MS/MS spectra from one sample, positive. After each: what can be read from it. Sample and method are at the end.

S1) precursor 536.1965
{177.054, 999} [C10H9O3+]
{195.066, 460} [C10H11O4+]
{379.100, 319}
{145.029, 187} [C9H5O2+]
{178.058, 95}
{196.069, 63}
{127.038, 44} [C6H7O3+]
Assignment: [M+NH4]+ of C22H30O14; a weak lead is COc1cc(C=CC(=O)OC2OC(CO)C(O)C(OC3OC(CO)C(O)C(O)C3O)C2O)ccc1O or something close to it. Likely class: Cinnamic acids and derivatives. Estimated probability 0.52. Observed at 98 s.

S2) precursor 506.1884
{147.044, 999} [C9H7O2+]
{165.056, 339} [C9H9O3+]
{349.087, 180}
{287.075, 96} [C12H15O8+]
{166.058, 69}
{504.112, 65}
{127.037, 64} [C6H7O3+]
{226.069, 58} [C10H12NO5+]
{269.064, 56} [C12H13O7+]
{148.032, 53}
Assignment: [M+NH4]+ of C21H28O13; a weak lead is O=C(C=Cc1ccc(O)cc1)OCC1OC(O)C(OC2OC(CO)C(O)C(O)C2O)C(O)C1O or something close to it. Likely class: Cinnamic acids and derivatives. Estimated probability 0.66. Observed at 62 s.
Structure candidates for C21H28O13 [M+NH4]+, most likely first: O=C(C=Cc1ccc(O)cc1)OC1OC(COC2OC(CO)C(O)C(O)C2O)C(O)C(O)C1O (in silico): 7%; O=C(C=Cc1ccc(O)cc1)OCC1OC(O)C(OC2OC(CO)C(O)C(O)C2O)C(O)C1O: 7%; O=C(C=Cc1ccc(O)cc1)OC1C(CO)OC(O)C(O)C1OC1OC(CO)C(O)C(O)C1O: 4%; something else: 82%

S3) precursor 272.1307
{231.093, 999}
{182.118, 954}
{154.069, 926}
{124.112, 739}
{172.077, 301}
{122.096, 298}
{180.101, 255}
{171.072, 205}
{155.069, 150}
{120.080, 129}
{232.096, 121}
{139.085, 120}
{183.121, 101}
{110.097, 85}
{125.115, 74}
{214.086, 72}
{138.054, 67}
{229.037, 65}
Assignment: Tentative formulas, best first: C13H22NO3S+, score 0.69. Top candidate: [M+H]+ of C13H21NO3S. Assuming C13H22NO3S+: assigned ions: 182.118 C10H16NO2+, 180.101 C10H14NO2+, 155.069 C8H11O3+, 154.069 C8H12NS+, 138.054 C7H8NO2+, 124.112 C8H14N+, 122.096 C8H12N+, 120.080 C8H10N+, 110.097 C7H12N+. Observed at 56 s.

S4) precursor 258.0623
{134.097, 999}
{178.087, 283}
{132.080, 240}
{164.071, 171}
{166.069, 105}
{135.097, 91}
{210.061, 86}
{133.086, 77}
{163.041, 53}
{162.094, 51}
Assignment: Tentative formulas, best first: C10H12NO7+, score 0.20. Observed at 111 s.

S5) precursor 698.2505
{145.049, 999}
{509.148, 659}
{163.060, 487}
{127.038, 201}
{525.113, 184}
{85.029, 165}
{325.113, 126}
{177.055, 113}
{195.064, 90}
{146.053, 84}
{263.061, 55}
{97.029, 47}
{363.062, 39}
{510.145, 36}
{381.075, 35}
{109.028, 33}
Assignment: Low-mass fragments fit 85.029 C4H5O2+. Tentative formulas, best first: C28H44NO19+, score 0.41. Observed at 168 s.

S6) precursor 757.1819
{287.056, 999} [C15H11O6+]
{625.140, 441} [C27H29O17+]
{449.109, 341}
{463.088, 282}
{288.058, 207}
{626.144, 130}
{464.087, 92}
{450.112, 68}
{289.057, 38}
Assignment: Likely formula C32H36O21 ([M+H]+, ion C32H37O21+). Likely class: Flavonoids. Estimated probability 0.77. Observed at 159 s.

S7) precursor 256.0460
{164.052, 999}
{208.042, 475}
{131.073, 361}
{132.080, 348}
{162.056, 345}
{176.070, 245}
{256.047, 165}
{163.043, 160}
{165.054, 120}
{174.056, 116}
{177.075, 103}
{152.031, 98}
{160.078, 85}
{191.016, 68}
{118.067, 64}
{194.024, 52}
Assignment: Losses from the precursor: CH4S to 208.042. Tentative formulas, best first: C11H14NO2S2+, score 0.53. Top candidate: [M+H]+ of C11H13NO2S2. Assuming C11H14NO2S2+: main product ions: 208.042 C10H10NO2S+, 191.016 C10H7O2S+, 176.070 C10H10NO2+, 164.052 C9H10NS+, 162.056 C9H8NO2+, 132.080 C9H10N+. Observed at 151 s.

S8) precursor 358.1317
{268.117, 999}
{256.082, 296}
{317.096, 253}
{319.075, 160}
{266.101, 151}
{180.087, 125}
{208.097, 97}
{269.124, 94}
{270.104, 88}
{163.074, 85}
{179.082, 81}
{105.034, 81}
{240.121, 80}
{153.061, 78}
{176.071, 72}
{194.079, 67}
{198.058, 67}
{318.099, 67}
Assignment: Unassigned. Observed at 55 s.

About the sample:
Source given for the study: food metagenome
Instrument: maXis
Study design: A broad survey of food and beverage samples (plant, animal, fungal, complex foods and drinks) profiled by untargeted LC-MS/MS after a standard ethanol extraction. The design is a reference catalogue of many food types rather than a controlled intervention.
Sample metadata: extract: ethanol-water (19:1); setting: solid material, frozen; method: C18 reverse phase UHPLC, ESI positive, Bruker maXis impact HD; food category: food_source_plant; material: Green_garlic_tops
Title: GFOP - Food - Beverage - Data set 1
